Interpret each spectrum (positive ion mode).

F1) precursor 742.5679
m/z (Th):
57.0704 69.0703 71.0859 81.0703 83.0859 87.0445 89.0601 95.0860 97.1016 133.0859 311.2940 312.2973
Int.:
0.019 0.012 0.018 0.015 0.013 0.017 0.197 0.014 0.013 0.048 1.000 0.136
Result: Small ions: 89.0601 C4H9O2+. RT 498 s.

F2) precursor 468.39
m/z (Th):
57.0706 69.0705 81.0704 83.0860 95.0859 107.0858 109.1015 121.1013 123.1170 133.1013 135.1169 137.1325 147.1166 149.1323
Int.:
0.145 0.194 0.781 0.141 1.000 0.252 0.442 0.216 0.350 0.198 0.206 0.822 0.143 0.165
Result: Small ions: 149.1323 C11H17+, 147.1166 C11H15+, 137.1325 C10H17+, 135.1169 C10H15+, 133.1013 C10H13+, 123.1170 C9H15+, 109.1015 C8H13+, 107.0858 C8H11+, 95.0859 C7H11+, 83.0860 C6H11+, 81.0704 C6H9+, 69.0705 C5H9+. RT 489 s.

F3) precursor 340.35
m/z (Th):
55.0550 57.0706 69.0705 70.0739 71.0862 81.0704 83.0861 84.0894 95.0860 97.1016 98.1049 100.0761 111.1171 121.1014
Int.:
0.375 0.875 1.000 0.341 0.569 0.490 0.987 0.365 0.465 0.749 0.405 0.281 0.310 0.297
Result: Small ions: 111.1171 C8H15+, 100.0761 C5H10NO+, 97.1016 C7H13+, 95.0860 C7H11+, 83.0861 C6H11+, 81.0704 C6H9+. RT 504 s.

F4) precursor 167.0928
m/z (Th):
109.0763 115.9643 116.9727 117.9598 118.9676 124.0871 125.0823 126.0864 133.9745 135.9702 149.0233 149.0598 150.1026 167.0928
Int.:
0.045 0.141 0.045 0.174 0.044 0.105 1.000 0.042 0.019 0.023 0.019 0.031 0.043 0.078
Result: Small ions: 125.0823 C5H9N4+, 124.0871 C6H10N3+. RT 495 s.

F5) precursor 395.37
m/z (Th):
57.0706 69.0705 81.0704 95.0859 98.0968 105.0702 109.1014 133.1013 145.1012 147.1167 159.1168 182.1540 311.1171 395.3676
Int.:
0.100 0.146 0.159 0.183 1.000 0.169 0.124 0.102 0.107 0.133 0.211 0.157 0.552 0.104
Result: Small ions: 159.1168 C12H15+, 147.1167 C11H15+, 145.1012 C11H13+, 133.1013 C10H13+, 109.1014 C8H13+, 105.0702 C8H9+, 98.0968 C6H12N+, 95.0859 C7H11+, 81.0704 C6H9+, 69.0705 C5H9+. RT 496 s.

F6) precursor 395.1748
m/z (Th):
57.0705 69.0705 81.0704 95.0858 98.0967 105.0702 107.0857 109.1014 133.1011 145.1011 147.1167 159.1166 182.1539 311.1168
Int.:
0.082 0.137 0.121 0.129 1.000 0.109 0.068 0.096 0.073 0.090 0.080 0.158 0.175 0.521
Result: Small ions: 159.1166 C12H15+, 147.1167 C11H15+, 145.1011 C11H13+, 133.1011 C10H13+, 109.1014 C8H13+, 107.0857 C8H11+, 105.0702 C8H9+, 98.0967 C6H12N+, 95.0858 C7H11+, 81.0704 C6H9+, 69.0705 C5H9+. RT 495 s.

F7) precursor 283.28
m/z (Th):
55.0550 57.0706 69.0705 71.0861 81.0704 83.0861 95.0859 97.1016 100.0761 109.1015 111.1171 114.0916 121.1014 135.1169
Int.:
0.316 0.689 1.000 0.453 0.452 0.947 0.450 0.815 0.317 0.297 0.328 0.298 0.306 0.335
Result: Small ions: 83.0861 C6H11+, 81.0704 C6H9+, 71.0861 C5H11+. RT 505 s.

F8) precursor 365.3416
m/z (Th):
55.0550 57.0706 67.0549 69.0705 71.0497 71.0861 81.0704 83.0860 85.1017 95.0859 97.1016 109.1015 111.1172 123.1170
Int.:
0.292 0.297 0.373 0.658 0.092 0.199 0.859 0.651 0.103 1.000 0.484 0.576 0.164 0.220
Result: Small ions: 123.1170 C9H15+, 111.1172 C8H15+, 109.1015 C8H13+, 97.1016 C7H13+, 95.0859 C7H11+, 85.1017 C6H13+, 83.0860 C6H11+, 81.0704 C6H9+, 71.0861 C5H11+, 71.0497 C4H7O+. RT 491 s.

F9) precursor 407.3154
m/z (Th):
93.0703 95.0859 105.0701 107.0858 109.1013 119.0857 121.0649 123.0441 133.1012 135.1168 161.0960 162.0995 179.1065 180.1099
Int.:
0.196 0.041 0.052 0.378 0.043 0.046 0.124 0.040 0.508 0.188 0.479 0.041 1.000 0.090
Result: Small ions: 161.0960 C11H13O+, 135.1168 C10H15+, 133.1012 C10H13+, 121.0649 C8H9O+, 107.0858 C8H11+, 105.0701 C8H9+, 93.0703 C7H9+. RT 494 s.

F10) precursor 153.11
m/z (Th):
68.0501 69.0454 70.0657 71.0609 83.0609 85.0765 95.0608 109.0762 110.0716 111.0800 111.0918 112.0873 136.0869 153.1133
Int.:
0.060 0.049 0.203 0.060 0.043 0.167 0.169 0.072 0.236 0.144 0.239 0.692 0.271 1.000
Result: Small ions: 85.0765 C4H9N2+, 71.0609 C3H7N2+, 70.0657 C4H8N+. RT 487 s.

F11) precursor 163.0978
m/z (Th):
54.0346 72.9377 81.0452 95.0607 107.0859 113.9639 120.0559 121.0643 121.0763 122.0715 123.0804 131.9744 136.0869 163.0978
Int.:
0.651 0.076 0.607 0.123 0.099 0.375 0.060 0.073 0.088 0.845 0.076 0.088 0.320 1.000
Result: Small ions: 136.0869 C7H10N3+, 123.0804 C8H11O+, 122.0715 C6H8N3+, 121.0763 C7H9N2+, 120.0559 C6H6N3+, 107.0859 C8H11+, 95.0607 C5H7N2+, 81.0452 C4H5N2+. RT 490 s.

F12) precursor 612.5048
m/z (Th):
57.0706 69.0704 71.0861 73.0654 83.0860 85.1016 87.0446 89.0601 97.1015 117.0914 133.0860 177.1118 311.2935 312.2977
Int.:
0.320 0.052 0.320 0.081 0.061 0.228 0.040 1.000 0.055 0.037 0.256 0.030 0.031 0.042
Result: Small ions: 133.0860 C6H13O3+, 97.1015 C7H13+, 89.0601 C4H9O2+, 85.1016 C6H13+, 83.0860 C6H11+, 73.0654 C4H9O+, 71.0861 C5H11+, 69.0704 C5H9+. RT 490 s.

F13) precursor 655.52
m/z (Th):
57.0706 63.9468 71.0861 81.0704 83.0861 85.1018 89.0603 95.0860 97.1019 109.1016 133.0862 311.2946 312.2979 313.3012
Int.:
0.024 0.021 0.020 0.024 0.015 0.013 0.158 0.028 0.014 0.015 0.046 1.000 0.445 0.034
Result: [M+NH4]+ of C34H68O10; a weak lead is CCCCCCCCCCCCCCCCCC(=O)OCCOCCOCCOCCOCCOCCOCCOCCO or something close to it. The selected precursor is its M+1 isotope peak. RT 499 s.

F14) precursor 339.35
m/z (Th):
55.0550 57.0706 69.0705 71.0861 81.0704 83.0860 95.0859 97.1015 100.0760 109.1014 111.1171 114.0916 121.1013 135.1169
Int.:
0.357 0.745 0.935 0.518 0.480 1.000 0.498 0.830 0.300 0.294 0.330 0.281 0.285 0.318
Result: Small ions: 135.1169 C10H15+, 114.0916 C6H12NO+, 111.1171 C8H15+, 109.1014 C8H13+, 100.0760 C5H10NO+, 97.1015 C7H13+, 95.0859 C7H11+, 83.0860 C6H11+, 81.0704 C6H9+, 71.0861 C5H11+, 69.0705 C5H9+. RT 503 s.

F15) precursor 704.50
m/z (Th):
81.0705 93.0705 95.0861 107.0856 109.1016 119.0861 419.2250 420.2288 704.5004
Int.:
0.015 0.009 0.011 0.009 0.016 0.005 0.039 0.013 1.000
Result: Small ions: 119.0861 C9H11+, 109.1016 C8H13+, 107.0856 C8H11+, 95.0861 C7H11+, 93.0705 C7H9+, 81.0705 C6H9+. RT 499 s.

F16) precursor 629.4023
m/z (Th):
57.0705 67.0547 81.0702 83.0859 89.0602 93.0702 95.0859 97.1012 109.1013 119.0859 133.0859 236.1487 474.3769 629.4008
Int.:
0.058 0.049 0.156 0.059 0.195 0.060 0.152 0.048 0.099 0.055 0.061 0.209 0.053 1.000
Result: Small ions: 133.0859 C6H13O3+, 119.0859 C9H11+, 109.1013 C8H13+, 97.1012 C7H13+, 95.0859 C7H11+, 93.0702 C7H9+, 89.0602 C4H9O2+, 83.0859 C6H11+, 81.0702 C6H9+, 67.0547 C5H7+. RT 492 s.

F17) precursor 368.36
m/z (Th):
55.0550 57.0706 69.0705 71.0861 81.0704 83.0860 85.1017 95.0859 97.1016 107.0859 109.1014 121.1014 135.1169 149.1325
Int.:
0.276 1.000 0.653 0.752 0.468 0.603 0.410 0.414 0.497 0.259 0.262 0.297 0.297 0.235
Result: Ion formula probably C24H47O2+. The selected precursor is its M+1 isotope peak. RT 492 s.

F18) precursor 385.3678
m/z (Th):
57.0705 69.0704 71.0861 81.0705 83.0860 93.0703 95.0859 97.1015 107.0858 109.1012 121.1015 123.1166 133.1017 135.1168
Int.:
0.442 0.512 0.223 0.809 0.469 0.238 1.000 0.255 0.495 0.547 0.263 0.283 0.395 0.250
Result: Small ions: 135.1168 C10H15+, 133.1017 C10H13+, 123.1166 C9H15+, 109.1012 C8H13+, 107.0858 C8H11+, 97.1015 C7H13+, 95.0859 C7H11+, 93.0703 C7H9+, 83.0860 C6H11+, 81.0705 C6H9+, 71.0861 C5H11+, 69.0704 C5H9+. RT 493 s.

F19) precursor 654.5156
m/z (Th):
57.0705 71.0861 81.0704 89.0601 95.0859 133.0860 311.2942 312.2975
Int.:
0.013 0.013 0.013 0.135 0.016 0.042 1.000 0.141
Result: Small ions: 89.0601 C4H9O2+. RT 499 s.

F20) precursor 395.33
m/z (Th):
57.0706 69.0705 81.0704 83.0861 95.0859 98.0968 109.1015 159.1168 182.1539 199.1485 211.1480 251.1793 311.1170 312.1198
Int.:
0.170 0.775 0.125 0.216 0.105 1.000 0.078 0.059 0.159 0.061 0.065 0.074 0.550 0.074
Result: Small ions: 159.1168 C12H15+, 109.1015 C8H13+, 98.0968 C6H12N+, 95.0859 C7H11+, 83.0861 C6H11+, 81.0704 C6H9+. RT 493 s.

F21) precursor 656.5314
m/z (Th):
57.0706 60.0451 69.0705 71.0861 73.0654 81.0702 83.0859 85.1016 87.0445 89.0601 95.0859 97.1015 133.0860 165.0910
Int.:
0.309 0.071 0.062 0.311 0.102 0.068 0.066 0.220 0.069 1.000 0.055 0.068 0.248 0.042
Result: Small ions: 133.0860 C6H13O3+, 97.1015 C7H13+, 95.0859 C7H11+, 89.0601 C4H9O2+, 87.0445 C4H7O2+, 85.1016 C6H13+, 83.0859 C6H11+, 81.0702 C6H9+, 73.0654 C4H9O+, 71.0861 C5H11+. RT 489 s.

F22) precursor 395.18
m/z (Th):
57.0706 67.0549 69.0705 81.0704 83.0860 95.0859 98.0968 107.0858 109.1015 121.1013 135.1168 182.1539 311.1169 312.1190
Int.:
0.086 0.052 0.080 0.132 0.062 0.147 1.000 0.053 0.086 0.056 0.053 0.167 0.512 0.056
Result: Small ions: 135.1168 C10H15+, 109.1015 C8H13+, 107.0858 C8H11+, 98.0968 C6H12N+, 95.0859 C7H11+, 83.0860 C6H11+, 81.0704 C6H9+, 69.0705 C5H9+. RT 488 s.

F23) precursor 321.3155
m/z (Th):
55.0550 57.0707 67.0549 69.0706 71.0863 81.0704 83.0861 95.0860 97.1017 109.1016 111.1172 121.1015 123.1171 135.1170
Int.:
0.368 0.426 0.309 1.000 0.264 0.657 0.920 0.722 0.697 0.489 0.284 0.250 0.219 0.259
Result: Small ions: 135.1170 C10H15+, 123.1171 C9H15+, 111.1172 C8H15+, 109.1016 C8H13+, 97.1017 C7H13+, 95.0860 C7H11+, 83.0861 C6H11+, 81.0704 C6H9+. RT 504 s.

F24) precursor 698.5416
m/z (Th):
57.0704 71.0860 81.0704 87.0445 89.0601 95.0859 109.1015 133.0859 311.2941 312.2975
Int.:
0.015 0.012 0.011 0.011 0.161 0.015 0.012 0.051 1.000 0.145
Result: Small ions: 133.0859 C6H13O3+, 89.0601 C4H9O2+. RT 498 s.

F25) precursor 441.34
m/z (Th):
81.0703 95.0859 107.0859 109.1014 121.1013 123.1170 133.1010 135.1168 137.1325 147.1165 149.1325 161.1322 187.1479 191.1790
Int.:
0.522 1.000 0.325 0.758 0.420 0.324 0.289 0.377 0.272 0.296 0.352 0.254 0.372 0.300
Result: Small ions: 149.1325 C11H17+, 137.1325 C10H17+, 135.1168 C10H15+, 133.1010 C10H13+, 123.1170 C9H15+, 109.1014 C8H13+, 107.0859 C8H11+, 95.0859 C7H11+, 81.0703 C6H9+. RT 488 s.

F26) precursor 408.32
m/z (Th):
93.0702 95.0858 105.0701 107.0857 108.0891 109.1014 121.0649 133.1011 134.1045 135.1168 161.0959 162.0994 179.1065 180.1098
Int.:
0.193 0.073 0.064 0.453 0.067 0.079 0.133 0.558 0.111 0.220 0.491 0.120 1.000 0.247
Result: Small ions: 161.0959 C11H13O+, 135.1168 C10H15+, 133.1011 C10H13+, 121.0649 C8H9O+, 109.1014 C8H13+, 107.0857 C8H11+, 105.0701 C8H9+, 95.0858 C7H11+, 93.0702 C7H9+. RT 495 s.

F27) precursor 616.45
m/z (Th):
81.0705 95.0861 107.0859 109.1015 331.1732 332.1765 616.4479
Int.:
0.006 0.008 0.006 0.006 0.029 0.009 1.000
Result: Small ions: 109.1015 C8H13+, 107.0859 C8H11+, 95.0861 C7H11+. RT 499 s.

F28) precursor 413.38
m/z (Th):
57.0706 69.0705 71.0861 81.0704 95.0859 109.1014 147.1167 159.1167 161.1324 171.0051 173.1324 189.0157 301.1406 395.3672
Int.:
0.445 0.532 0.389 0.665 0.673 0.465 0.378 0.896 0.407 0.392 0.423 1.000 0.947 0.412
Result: Small ions: 173.1324 C13H17+, 161.1324 C12H17+, 159.1167 C12H15+, 147.1167 C11H15+, 109.1014 C8H13+, 95.0859 C7H11+, 81.0704 C6H9+, 71.0861 C5H11+, 69.0705 C5H9+. RT 496 s.

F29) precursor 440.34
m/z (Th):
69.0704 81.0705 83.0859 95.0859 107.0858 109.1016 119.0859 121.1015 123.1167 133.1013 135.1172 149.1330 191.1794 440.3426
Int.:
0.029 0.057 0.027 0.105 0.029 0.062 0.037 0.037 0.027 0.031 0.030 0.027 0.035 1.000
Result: Small ions: 149.1330 C11H17+, 135.1172 C10H15+, 133.1013 C10H13+, 123.1167 C9H15+, 119.0859 C9H11+, 109.1016 C8H13+, 107.0858 C8H11+, 95.0859 C7H11+, 83.0859 C6H11+, 69.0704 C5H9+. RT 501 s.

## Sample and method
Sample origin: Euphorbiaceae
Acquired on: Q-Exactive Plus
Preparation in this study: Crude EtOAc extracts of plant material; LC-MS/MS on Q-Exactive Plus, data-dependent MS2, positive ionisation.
Setting: New Caledonia
Material: plant crude extract
Extract: ethyl acetate
Method: Q-Exactive Plus, ddMS2, positive mode
Dataset: New Caledonian Euphorbiaceae part2
